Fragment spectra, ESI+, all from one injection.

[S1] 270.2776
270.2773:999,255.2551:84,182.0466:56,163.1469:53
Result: Best ion formula, uncertain: C17H36NO+. This scan alone may not settle the call. Elutes at 457 s.

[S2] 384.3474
339.3436:185,338.3423:999 = C22H44NO+,321.3238:92,163.1551:51,135.1194:64,128.1064:89 = C7H14NO+,121.1028:49,98.1038:63
97.1013:122 = C7H13+,83.0854:147 = C6H11+
Result: Ion C23H46NO3+, likely [M+H]+ of C23H45NO3; structure open. Confidence 0.84. Elutes at 459 s.

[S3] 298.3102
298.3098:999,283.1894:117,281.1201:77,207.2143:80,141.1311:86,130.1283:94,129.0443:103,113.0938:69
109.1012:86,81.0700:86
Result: Ion C19H40NO+, likely [M+H]+ of C19H39NO; structure open. Elutes at 474 s.

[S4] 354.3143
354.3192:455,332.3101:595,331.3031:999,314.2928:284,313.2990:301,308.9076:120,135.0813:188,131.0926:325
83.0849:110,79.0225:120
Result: By mass alone: 83.0849 C6H11+. No confident formula. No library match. Elutes at 477 s.

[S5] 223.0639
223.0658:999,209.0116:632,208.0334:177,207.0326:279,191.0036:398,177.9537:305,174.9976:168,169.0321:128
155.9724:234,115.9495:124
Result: Precursor loses 3 H2O to 169.0321. No confident formula. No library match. Elutes at 486 s.

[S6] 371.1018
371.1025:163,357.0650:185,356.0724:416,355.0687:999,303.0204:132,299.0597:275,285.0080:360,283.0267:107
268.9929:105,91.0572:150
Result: Reads as siloxane background ion. Confidence 0.95. Elutes at 487 s.

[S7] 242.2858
242.2846:999 = precursor,178.9855:15,132.0460:30,85.1020:123 = C6H13+
Result: Best ion formula, uncertain: C16H36N+. This scan alone may not settle the call. Confidence 0.86. Elutes at 490 s.

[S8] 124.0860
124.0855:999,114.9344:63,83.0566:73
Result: Ion formula C6H10N3+; adduct and structure open. This scan alone may not settle the call. Elutes at 495 s.

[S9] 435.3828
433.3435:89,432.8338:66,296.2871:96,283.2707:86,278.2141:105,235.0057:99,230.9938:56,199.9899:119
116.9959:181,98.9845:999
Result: Best ion formula, uncertain: C28H51O3+. This ion alone may not settle the call. Much of the strong signal is not assigned to this ion. Elutes at 497 s.

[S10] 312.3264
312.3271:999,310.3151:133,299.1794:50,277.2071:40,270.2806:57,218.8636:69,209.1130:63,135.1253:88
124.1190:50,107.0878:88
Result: Best ion formula, uncertain: C20H42NO+. This scan alone may not settle the call. Elutes at 498 s.

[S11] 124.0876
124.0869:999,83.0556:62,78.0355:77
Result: Best ion formula, uncertain: C6H10N3+. This scan alone may not settle the call. Elutes at 506 s.

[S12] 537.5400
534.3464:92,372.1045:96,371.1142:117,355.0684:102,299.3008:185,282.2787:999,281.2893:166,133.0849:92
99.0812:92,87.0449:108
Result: By mass alone: 99.0812 C6H11O+, 87.0449 C4H7O2+. No confident formula. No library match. Elutes at 512 s.

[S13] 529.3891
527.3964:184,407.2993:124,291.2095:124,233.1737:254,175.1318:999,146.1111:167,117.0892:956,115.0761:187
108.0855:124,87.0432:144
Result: Best ion formula, uncertain: C33H53O5+. This scan alone may not settle the call. Much of the strong signal is not assigned to this ion. Elutes at 516 s.

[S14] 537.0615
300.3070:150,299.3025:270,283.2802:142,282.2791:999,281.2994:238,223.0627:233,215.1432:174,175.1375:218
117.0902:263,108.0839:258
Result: No confident formula. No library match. Elutes at 520 s.

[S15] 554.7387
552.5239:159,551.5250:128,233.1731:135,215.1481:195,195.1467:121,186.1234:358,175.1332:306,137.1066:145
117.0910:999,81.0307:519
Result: By mass alone: 137.1066 C8H13N2+. No confident formula. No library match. Elutes at 529 s.

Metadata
Acquired on: maXis
Study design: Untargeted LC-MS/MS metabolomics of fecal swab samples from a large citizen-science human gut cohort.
Run type: blank
Dataset: AmericanGut3K dataset
Repository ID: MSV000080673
